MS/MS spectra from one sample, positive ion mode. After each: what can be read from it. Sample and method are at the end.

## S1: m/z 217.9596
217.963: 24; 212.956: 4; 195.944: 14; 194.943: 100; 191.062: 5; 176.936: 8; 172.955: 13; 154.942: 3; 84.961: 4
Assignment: Reads as inorganic or metal-containing ion. Confidence 0.80. tR 58 s.

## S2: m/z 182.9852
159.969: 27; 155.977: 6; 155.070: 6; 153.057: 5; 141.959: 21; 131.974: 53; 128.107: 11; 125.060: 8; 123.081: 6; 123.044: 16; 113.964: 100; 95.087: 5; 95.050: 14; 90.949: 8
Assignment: Probably not a sample metabolite as such: iron adduct ion, FeC5H7N2O2+. A better scan would help confirm this. Confidence 0.92. tR 66 s.

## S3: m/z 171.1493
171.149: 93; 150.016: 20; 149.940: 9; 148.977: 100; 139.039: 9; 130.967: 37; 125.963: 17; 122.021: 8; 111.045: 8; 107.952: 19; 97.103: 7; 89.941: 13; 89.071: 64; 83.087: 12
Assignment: Best ion formula, uncertain: C9H19N2O+. Much of the strong signal is not assigned to this ion. tR 75 s.

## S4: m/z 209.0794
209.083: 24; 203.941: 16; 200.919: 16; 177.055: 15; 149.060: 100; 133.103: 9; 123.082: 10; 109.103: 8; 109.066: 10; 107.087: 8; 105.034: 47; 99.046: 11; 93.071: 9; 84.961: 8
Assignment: Best ion formula, uncertain: C9H14NaO4+. This spectrum alone may not be enough to confirm it. Confidence 0.75. tR 76 s.
Fragment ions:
- 149.060 C9H9O2+
- 105.034 C7H5O+

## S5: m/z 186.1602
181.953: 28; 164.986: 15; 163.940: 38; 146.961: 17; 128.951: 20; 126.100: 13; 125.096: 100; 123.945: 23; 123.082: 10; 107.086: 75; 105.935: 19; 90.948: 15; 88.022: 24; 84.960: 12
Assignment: By mass alone: 125.096 C8H13O+. tR 79 s.

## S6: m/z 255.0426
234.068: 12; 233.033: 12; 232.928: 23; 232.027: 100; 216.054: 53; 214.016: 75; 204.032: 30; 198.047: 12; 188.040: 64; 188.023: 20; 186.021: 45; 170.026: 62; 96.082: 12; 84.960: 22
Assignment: Probably not a sample metabolite as such: iron adduct ion, FeC10H14N3Na+. Confidence 0.79. tR 66 s.

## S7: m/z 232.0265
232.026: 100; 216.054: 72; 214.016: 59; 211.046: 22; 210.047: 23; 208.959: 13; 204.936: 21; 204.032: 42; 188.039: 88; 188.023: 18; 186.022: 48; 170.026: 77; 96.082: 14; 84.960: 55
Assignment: Mass differences fit H2O to 214.016, CO to 204.032, CH2O2 to 186.022. tR 65 s.

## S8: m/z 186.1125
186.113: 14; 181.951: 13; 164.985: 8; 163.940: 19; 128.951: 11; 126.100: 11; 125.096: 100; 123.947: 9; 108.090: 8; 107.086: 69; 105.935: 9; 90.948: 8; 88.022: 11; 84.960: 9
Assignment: Best ion formula, uncertain: C9H16NO3+. Confidence 0.82. tR 86 s.
Fragment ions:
- 186.113 C9H16NO3+ (precursor)
- 125.096 C8H13O+
- 107.086 C8H11+

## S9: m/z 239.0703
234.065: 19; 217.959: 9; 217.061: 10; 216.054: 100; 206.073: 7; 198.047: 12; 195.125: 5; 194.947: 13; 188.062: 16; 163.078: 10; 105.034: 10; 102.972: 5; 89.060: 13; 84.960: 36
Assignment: Probably not a sample metabolite as such: calcium adduct ion, CaC9H15N2O3+. Confidence 0.63. tR 69 s.

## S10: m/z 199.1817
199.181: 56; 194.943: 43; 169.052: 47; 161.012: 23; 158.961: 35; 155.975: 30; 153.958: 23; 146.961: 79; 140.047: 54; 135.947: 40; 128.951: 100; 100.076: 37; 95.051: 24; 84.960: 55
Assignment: By mass alone: 100.076 C5H10NO+. tR 52 s.

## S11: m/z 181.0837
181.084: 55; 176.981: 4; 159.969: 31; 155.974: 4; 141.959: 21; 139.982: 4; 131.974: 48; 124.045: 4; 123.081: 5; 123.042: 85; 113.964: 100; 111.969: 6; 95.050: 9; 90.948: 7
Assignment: Best ion formula, uncertain: C8H14NaO3+. Another ion of the same compound would help confirm this. Much of the strong signal is not assigned to this ion. tR 61 s.

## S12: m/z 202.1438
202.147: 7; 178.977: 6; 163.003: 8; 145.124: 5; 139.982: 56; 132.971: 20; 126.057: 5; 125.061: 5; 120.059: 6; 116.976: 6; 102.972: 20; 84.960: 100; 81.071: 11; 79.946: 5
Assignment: The ion is C10H20NO3+. A better scan would help confirm this. Much of the strong signal is not assigned to this ion. tR 83 s.

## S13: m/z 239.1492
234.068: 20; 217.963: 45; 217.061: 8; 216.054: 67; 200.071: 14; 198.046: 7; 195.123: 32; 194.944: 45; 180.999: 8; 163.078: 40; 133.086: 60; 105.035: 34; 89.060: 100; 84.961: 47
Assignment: [M+H]+ of C10H22O6, probably pentaethylene glycol, OCCOCCOCCOCCOCCO. Much of the strong signal is not assigned to this ion. tR 60 s.

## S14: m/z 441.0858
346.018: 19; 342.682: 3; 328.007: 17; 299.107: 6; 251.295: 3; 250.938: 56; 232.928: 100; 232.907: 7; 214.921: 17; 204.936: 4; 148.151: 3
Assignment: Reads as inorganic or metal-containing ion. Confidence 0.80. tR 67 s.

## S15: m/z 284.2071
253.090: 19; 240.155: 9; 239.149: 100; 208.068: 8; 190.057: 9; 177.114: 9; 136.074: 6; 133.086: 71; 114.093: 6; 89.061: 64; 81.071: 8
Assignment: The ion is C12H30NO6+. A better scan would help confirm this. tR 63 s.

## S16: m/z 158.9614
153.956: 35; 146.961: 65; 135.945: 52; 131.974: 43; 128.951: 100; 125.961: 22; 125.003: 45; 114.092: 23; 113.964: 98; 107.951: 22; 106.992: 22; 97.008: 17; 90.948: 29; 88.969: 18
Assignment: Reads as inorganic or metal-containing ion. Confidence 0.80. tR 75 s.

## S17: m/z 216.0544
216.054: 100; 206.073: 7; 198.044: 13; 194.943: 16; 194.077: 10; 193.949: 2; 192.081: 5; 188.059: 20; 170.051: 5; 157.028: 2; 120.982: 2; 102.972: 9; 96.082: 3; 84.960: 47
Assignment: Probably not a sample metabolite as such: calcium adduct ion, CaC8H13N2ONa+. Confidence 0.62. tR 66 s.

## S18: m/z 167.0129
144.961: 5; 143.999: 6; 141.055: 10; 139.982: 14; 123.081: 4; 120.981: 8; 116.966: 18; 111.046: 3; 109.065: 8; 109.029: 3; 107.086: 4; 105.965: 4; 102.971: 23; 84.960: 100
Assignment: Reads as inorganic or metal-containing ion. Confidence 0.80. tR 78 s.

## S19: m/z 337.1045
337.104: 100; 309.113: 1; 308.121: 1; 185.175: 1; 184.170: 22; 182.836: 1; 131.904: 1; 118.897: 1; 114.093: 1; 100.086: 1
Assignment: The ion is C18H18NaO5+. Another ion of the same compound would help confirm this. tR 64 s.

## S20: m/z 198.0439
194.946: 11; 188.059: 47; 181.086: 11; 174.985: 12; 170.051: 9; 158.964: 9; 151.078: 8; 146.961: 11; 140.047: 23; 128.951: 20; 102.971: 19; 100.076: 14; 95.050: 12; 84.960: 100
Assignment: By mass alone: 100.076 C5H10NO+, 95.050 C6H7O+. tR 61 s.

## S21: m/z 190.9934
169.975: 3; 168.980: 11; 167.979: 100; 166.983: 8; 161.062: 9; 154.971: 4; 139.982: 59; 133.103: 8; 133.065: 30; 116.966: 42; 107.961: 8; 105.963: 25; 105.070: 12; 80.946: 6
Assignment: Reads as inorganic or metal-containing ion. Confidence 0.80. tR 83 s.

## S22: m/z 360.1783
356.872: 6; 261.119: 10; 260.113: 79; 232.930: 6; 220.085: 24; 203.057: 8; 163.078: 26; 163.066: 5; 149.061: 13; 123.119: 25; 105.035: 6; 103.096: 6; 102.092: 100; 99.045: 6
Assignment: By mass alone: 102.092 C5H12NO+, 99.045 C5H7O2+. tR 56 s.

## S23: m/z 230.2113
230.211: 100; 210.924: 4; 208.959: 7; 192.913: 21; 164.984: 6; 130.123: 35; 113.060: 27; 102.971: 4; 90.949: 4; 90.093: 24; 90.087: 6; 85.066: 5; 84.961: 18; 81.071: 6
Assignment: Likely formula C13H27NO2 ([M+H]+, ion C13H28NO2+). tR 60 s.

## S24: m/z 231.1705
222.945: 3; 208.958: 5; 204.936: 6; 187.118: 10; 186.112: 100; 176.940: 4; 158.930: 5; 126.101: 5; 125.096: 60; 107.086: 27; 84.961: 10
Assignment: Best ion formula, uncertain: C11H23N2O3+. Confidence 0.83. tR 84 s.
Fragment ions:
- 186.112 C9H16NO3+
- 125.096 C8H13O+
- 107.086 C8H11+

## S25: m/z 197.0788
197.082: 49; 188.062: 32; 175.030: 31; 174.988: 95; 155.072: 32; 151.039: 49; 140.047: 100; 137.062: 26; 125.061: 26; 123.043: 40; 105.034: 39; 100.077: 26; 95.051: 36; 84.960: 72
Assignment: Best ion formula, uncertain: C8H14NaO4+. Much of the strong signal is not assigned to this ion. tR 77 s.

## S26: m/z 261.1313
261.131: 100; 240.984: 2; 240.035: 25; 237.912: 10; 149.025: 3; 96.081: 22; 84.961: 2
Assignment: The ion is C10H22NaO6+. Another ion of the same compound would help confirm this. tR 63 s.

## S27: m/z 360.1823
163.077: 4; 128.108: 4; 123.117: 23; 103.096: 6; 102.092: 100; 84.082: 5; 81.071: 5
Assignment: By mass alone: 123.117 C9H15+, 102.092 C5H12NO+. tR 84 s.

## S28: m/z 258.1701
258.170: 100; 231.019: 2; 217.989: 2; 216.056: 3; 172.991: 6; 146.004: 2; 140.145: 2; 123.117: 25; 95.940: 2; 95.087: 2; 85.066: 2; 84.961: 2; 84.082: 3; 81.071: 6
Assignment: Best ion formula, uncertain: C13H24NO4+. A better scan would help confirm this. Confidence 0.72. tR 60 s.
Fragment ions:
- 258.170 C13H24NO4+ (precursor)
- 140.145 C9H18N+
- 123.117 C9H15+
- 95.087 C7H11+
- 85.066 C5H9O+
- 84.082 C5H10N+
- 81.071 C6H9+

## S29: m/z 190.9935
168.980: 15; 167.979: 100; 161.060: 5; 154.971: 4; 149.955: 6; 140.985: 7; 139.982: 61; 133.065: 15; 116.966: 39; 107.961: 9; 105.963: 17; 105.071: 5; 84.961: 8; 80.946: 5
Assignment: Reads as inorganic or metal-containing ion. Confidence 0.80. tR 56 s.

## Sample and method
Source given for the study: Bike
MS platform: Q Exactive
Study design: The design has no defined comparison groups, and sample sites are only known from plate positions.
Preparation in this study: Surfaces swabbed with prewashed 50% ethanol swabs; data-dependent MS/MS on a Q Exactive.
Extract: 50% ethanol swab
Setting: bike and helmet surfaces
Material: swab of bike, helmet or lock surface
Title: Wide MS Course Human Habitat Group 1
